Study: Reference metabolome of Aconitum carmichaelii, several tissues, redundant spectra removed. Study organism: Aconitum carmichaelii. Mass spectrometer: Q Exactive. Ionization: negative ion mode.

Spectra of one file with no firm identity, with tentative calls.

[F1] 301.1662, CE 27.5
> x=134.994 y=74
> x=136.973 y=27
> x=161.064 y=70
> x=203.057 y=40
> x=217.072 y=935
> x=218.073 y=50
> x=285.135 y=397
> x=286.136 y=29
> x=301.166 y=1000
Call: Ranked ion formulas (unconfirmed): C15H25O6- 0.69. Top candidate: [M-H]- of C15H26O6. Assuming C15H25O6-: main product ions: 285.135 C14H21O6-, 217.072 C9H13O6-, 203.057 C8H11O6-, 134.994 C3H3O6-.

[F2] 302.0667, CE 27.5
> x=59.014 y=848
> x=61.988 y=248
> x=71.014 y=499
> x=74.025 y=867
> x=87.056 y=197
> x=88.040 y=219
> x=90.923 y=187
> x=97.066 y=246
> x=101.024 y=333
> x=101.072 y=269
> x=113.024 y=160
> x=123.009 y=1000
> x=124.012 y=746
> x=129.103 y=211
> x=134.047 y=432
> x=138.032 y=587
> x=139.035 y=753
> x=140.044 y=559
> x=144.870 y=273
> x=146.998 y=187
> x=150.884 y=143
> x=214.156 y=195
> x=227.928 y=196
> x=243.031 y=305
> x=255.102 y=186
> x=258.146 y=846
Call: Ion formula probably C15H12NO6-.

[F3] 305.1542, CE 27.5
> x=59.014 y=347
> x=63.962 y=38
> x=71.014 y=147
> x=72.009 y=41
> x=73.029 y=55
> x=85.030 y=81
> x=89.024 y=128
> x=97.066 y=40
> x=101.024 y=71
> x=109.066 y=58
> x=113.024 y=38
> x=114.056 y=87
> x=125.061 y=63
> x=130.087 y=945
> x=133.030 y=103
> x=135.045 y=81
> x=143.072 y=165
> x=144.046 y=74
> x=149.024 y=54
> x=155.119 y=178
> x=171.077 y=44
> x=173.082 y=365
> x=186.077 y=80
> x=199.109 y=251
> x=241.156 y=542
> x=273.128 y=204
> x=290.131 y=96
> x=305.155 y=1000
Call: Ranked ion formulas (unconfirmed): C13H25N2O4S- 0.58. Top candidate: [M-H]- of C13H26N2O4S. Assuming C13H25N2O4S-: fragment formulas: 273.128 C12H21N2O3S-, 241.156 C12H21N2O3-, 199.109 C9H15N2O3-, 186.077 C8H12NO4-, 173.082 C8H13O4-, 171.077 C7H11N2O3-, 155.119 C8H15N2O-, 149.024 C8H5O3-, 144.046 C9H6NO-, 143.072 C7H11O3-, 135.045 C8H7O2-, 133.030 C8H5O2-, 130.087 C6H12NO2-, 125.061 C7H9O2-, 114.056 C5H8NO2-, 113.024 C5H5O3-, 109.066 C7H9O-, 101.024 C4H5O3-, 97.066 C6H9O-, 89.024 C3H5O3-, 85.030 C4H5O2-, 73.029 C3H5O2-, 72.009 C2H2NO2-, 71.014 C3H3O2-, 59.014 C2H3O2-. Mass differences fit CH4O to 273.128.

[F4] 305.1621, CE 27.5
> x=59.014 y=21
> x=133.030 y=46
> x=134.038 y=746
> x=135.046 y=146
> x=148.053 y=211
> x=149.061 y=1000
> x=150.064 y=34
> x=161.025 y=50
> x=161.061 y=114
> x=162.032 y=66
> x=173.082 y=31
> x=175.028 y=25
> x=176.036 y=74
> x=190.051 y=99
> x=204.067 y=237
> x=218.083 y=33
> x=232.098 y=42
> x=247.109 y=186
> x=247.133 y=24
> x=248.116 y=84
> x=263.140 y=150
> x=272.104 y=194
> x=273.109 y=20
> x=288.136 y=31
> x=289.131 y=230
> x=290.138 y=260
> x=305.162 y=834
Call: Likely Feruloyl agmatine, COc1cc(C=CC(=O)NCCCCNC(=N)N)ccc1O (C15H22N4O3, [M-H]-). Class: Cinnamic acids and derivatives.
Candidates for C15H22N4O3 [M-H]-, with the chance of each: Feruloyl agmatine, COc1cc(C=CC(=O)NCCCCNC(=N)N)ccc1O 78%; none of these 22%
Annotated peaks: 305.162 C15H21N4O3- (precursor); 290.138 C14H18N4O3-•; 289.131 C14H17N4O3- (loss of CH4); 263.140 C14H19N2O3- (loss of CH2N2); 247.109 C13H15N2O3- (loss of C2H6N2); 232.098 C13H14NO3- from *CCCNC(=O)C=Cc1ccc(O)c(OC)c1; 204.067 C11H10NO3- from *CNC(=O)C=Cc1ccc(O)c(OC)c1; 190.051 C10H8NO3- from *NC(=O)C=Cc1ccc(O)c(OC)c1; 176.036 C9H6NO3- (loss of C6H15N3); 161.061 C10H9O2- (loss of C5H12N4O); 161.025 C9H5O3- (loss of C6H16N4); 149.061 C9H9O2- from *C=Cc1ccc(O)c(OC)c1; 148.053 C9H8O2-•; 135.046 C8H7O2- (loss of C7H14N4O); 134.038 C8H6O2-•; 133.030 C8H5O2- (loss of C7H16N4O)

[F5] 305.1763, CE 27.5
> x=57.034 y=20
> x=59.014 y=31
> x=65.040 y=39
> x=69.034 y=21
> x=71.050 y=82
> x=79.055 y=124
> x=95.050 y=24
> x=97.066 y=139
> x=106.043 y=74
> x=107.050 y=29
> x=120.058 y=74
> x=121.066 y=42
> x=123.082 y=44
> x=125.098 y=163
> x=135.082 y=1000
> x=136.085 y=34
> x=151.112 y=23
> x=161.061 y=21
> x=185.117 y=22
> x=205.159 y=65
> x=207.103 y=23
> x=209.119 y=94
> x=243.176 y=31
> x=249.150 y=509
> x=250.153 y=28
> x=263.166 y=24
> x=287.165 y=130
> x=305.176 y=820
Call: A weak lead: FA 18:5;O2, C18H26O4, [M-H]-.
Annotated peaks: 305.176 C18H25O4- (precursor); 287.165 C18H23O3- (loss of H2O); 249.150 C15H21O3- (loss of C3H4O); 209.119 C12H17O3- (loss of C6H8O); 205.159 C14H21O- (loss of C4H4O3); 135.082 C9H11O- (loss of C9H14O3); 125.098 C8H13O- (loss of C10H12O3); 123.082 C8H11O- (loss of C10H14O3); 121.066 C8H9O- (loss of C10H16O3); 97.066 C6H9O-; 79.055 C6H7-; 71.050 C4H7O-

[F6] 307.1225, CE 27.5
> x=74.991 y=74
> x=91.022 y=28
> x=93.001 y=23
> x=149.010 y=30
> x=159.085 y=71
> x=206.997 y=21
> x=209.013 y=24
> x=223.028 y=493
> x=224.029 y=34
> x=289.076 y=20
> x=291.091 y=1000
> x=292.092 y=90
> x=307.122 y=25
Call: Ranked ion formulas (unconfirmed): C13H23O6S- 0.60. Top candidate: [M-H]- of C13H24O6S. Assuming C13H23O6S-: peaks explained: 291.091 C12H19O6S-, 223.028 C7H11O6S-, 159.085 C8H15OS-, 74.991 C2H3OS-.

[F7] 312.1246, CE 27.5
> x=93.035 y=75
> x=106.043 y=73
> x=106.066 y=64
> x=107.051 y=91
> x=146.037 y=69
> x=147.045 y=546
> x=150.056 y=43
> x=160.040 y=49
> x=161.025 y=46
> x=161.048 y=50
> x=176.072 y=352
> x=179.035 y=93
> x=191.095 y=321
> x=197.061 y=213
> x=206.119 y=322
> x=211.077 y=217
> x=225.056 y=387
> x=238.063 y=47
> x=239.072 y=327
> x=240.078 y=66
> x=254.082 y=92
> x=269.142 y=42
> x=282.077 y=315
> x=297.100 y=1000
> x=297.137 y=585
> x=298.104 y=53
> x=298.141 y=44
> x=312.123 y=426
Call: Ion C18H18NO4-, likely [M-H]- of C18H19NO4; structure open.
Annotated peaks: 312.123 C18H18NO4- (precursor); 297.100 C17H15NO4-•; 282.077 C16H12NO4- (loss of C2H6); 254.082 C15H12NO3- (loss of C3H6O); 239.072 C15H11O3- (loss of C3H7NO); 225.056 C14H9O3- (loss of C4H9NO); 211.077 C14H11O2- (loss of C4H7NO2); 197.061 C13H9O2- (loss of C5H9NO2); 191.095 C11H13NO2-•; 179.035 C9H7O4- (loss of C9H11N); 176.072 C10H10NO2- (loss of C8H8O2); 161.025 C9H5O3- (loss of C9H13NO); 160.040 C9H6NO2- (loss of C9H12O2); 150.056 C8H8NO2- (loss of C10H10O2); 147.045 C9H7O2- (loss of C9H11NO2); 107.051 C7H7O-; 106.066 C7H8N-; 93.035 C6H5O-

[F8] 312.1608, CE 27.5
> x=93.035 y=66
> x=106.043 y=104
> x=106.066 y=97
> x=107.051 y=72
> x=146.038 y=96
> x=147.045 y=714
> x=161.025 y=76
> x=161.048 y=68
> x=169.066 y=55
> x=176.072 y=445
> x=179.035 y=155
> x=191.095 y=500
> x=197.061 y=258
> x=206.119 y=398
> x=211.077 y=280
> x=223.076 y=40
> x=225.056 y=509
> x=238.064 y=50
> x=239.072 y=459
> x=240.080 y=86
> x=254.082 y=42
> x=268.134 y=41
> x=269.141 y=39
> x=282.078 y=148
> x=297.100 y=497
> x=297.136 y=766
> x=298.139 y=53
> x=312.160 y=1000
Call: Ion C19H22NO3-, likely [M-H]- of C19H23NO3; structure open.
Candidates, with the chance of each: Oblongine, COc1ccc2c(c1O)C(Cc1ccc(O)cc1)[N+](C)(C)CC2 as [M-H]- 13%; Armepavine, COc1cc2c(cc1OC)C(Cc1ccc(O)cc1)N(C)CC2 as [M-H]- 5%; none of these 82%
Annotated peaks: 312.160 C19H22NO3- (precursor); 297.136 C18H19NO3-•; 268.134 C17H18NO2- (loss of C2H4O); 254.082 C15H12NO3- (loss of C4H10); 240.080 C15H12O3-•; 239.072 C15H11O3- (loss of C4H11N); 225.056 C14H9O3- (loss of C5H13N); 223.076 C15H11O2- (loss of C4H11NO); 211.077 C14H11O2- (loss of C5H11NO); 206.119 C12H16NO2- (loss of C7H6O); 197.061 C13H9O2- (loss of C6H13NO); 191.095 C11H13NO2-•; 176.072 C10H10NO2- (loss of C9H12O); 169.066 C12H9O- (loss of C7H13NO2); 161.025 C9H5O3- (loss of C10H17N); 147.045 C9H7O2- (loss of C10H15NO); 146.038 C9H6O2-•; 107.051 C7H7O-; 106.066 C7H8N-; 106.043 C7H6O-•; 93.035 C6H5O-

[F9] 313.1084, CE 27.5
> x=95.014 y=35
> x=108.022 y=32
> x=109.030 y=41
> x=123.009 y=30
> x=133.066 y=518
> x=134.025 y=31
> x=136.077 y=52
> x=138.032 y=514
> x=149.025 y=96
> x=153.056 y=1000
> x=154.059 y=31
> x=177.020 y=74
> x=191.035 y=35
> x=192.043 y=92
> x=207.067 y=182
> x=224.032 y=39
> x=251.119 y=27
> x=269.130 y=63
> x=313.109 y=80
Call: Tentatively COc1cc(OC)c2c(c1)OCC(Cc1ccccc1O)C2=O or a related isomer (C18H18O5, [M-H]-).
Candidates for C18H18O5 [M-H]-, with the chance of each: COc1cc(OC)c2c(c1)OCC(Cc1ccccc1O)C2=O 39%; COc1cc(OC)c2c(c1)OCC(Cc1ccc(O)cc1)C2=O 3%; none of these 58%
Annotated peaks: 313.109 C18H17O5- (precursor); 207.067 C11H11O4- (loss of C7H6O); 177.020 C9H5O4- (loss of C9H12O); 153.056 C8H9O3- (loss of C10H8O2); 149.025 C8H5O3- (loss of C10H12O2); 138.032 C7H6O3-•; 133.066 C9H9O- (loss of C9H8O4); 109.030 C6H5O2-

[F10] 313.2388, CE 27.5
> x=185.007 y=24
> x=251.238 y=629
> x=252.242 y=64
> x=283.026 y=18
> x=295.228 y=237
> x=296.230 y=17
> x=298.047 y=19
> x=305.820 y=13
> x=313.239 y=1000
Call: A weak lead: FA 18:1;O2, C18H34O4, [M-H]-.
Annotated peaks: 313.239 C18H33O4- (precursor); 295.228 C18H31O3- (loss of H2O); 251.238 C17H31O- (loss of CH2O3)

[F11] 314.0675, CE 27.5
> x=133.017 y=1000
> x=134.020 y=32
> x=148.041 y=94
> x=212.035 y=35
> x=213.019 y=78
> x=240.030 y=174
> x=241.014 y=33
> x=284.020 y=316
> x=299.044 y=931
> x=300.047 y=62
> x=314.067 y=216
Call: Ion formula probably C16H12NO6-.
Annotated peaks: 314.067 C16H12NO6- (precursor); 299.044 C15H9NO6-•; 148.041 C8H6NO2- (loss of C8H6O4)

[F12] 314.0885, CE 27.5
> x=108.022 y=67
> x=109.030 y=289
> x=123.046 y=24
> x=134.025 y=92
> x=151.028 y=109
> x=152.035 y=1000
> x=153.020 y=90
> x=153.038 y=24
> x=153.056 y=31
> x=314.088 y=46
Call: Ion C13H16NO8-, likely [M-H]- of C13H17NO8; structure open.
Candidates for C13H17NO8 [M-H]-, with the chance of each: NC(=O)c1cc(OC2OC(CO)C(O)C(O)C2O)ccc1O 17%; O=C1NC2C=CC(OC3OC(CO)C(O)C(O)C3O)=CC2O1 5%; none of these 78%
Annotated peaks: 314.088 C13H16NO8- (precursor); 153.020 C7H5O4- (loss of C6H11NO4); 152.035 C7H6NO3- (loss of C6H10O5); 151.028 C7H5NO3-•; 134.025 C7H4NO2- (loss of C6H12O6); 109.030 C6H5O2-

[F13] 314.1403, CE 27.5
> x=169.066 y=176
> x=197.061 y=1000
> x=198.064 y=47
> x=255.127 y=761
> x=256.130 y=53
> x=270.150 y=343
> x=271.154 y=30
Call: Ion formula probably C18H20NO4-.
Annotated peaks: 270.150 C17H20NO2- (loss of CO2); 255.127 C16H17NO2-•; 197.061 C13H9O2- (loss of C5H11NO2); 169.066 C12H9O- (loss of C6H11NO3)

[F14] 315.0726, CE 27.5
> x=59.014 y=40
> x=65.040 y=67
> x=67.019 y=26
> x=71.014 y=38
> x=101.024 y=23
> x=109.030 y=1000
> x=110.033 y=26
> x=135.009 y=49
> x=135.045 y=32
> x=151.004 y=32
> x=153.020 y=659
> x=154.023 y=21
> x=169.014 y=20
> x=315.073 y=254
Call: Tentatively 2,3-dihydroxybenzoic acid 3-O-glucoside, O=C(O)c1cccc(OC2OC(CO)C(O)C(O)C2O)c1O or a related isomer (C13H16O9, [M-H]-).
Candidates for C13H16O9 [M-H]-, with the chance of each: 2,3-dihydroxybenzoic acid 3-O-glucoside, O=C(O)c1cccc(OC2OC(CO)C(O)C(O)C2O)c1O 18%; Protocatechuic acid 3-glucoside, O=C(O)c1ccc(O)c(OC2OC(CO)C(O)C(O)C2O)c1 9%; Protocatechuic acid 4-O-beta-glucoside, O=C(O)c1ccc(OC2OC(CO)C(O)C(O)C2O)c(O)c1 6%; none of these 67%
Annotated peaks: 315.073 C13H15O9- (precursor); 153.020 C7H5O4- (loss of C6H10O5); 109.030 C6H5O2-; 65.040 C5H5-; 59.014 C2H3O2-

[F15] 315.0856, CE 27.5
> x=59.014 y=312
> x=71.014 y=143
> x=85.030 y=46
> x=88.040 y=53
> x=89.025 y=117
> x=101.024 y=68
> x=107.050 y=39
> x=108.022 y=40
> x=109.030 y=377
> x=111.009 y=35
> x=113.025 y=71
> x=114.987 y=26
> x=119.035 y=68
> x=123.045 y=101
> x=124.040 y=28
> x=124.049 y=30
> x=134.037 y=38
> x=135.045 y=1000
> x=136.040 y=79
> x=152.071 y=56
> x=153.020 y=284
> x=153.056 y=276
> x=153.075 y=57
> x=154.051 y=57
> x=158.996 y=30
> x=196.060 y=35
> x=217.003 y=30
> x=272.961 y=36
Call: By mass alone: 154.051 C7H8NO3-, 153.056 C8H9O3-, 123.045 C7H7O2-, 113.025 C5H5O3-, 109.030 C6H5O2-, 101.024 C4H5O3-, 89.025 C3H5O3-, 88.040 C3H6NO2-, 71.014 C3H3O2-, 59.014 C2H3O2-.
